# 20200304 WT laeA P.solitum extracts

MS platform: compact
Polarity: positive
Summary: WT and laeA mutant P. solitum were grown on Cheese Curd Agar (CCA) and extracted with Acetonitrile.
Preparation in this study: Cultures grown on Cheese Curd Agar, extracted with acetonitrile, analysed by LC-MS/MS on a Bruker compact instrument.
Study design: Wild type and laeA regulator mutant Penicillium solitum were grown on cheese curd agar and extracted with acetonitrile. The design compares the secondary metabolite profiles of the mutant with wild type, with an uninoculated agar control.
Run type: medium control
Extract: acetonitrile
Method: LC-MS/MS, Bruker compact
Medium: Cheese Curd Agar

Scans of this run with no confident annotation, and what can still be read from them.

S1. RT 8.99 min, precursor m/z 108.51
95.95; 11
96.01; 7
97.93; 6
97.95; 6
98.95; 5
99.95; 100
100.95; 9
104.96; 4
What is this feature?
Reads as inorganic or metal-containing ion. Confidence 0.80.

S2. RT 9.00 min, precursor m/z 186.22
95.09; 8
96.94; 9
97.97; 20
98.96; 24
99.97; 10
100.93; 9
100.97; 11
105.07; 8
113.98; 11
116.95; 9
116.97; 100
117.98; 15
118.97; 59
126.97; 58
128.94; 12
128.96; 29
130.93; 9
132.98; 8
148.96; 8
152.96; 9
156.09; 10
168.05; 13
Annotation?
Ion formula probably C12H28N+. A better scan would help confirm this.

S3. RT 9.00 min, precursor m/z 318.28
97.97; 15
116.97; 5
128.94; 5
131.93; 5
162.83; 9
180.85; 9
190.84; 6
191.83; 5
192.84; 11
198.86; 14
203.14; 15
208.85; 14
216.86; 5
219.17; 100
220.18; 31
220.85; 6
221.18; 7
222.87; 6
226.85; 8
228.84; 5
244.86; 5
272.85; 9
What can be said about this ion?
Ion formula probably C21H36NO+. Confidence 0.90.

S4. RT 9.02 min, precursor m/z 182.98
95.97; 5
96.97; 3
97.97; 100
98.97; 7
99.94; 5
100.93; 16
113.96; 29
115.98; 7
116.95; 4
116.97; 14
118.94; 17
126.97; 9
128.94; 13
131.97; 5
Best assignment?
Reads as inorganic or metal-containing ion. Confidence 0.80.

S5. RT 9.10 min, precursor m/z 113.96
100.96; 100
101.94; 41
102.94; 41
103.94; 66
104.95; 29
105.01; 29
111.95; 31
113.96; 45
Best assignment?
Reads as inorganic or metal-containing ion. Confidence 0.80.

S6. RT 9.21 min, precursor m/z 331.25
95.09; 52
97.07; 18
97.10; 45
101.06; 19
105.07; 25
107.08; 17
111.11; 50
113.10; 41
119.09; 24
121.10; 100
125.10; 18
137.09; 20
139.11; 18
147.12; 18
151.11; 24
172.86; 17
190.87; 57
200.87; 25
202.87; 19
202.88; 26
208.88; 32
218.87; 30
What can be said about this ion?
Ion formula probably C18H35O5+. A better scan would help confirm this.

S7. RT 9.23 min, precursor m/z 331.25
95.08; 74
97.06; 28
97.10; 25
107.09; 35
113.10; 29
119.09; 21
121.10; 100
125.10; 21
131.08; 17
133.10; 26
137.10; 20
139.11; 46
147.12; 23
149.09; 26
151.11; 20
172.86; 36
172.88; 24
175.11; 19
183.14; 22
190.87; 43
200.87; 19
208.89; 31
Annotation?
Ion formula probably C18H35O5+. A better scan would help confirm this.

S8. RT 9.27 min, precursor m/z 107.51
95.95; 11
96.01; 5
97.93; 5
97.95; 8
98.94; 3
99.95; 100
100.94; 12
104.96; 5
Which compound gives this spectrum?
Reads as inorganic or metal-containing ion. Confidence 0.80.
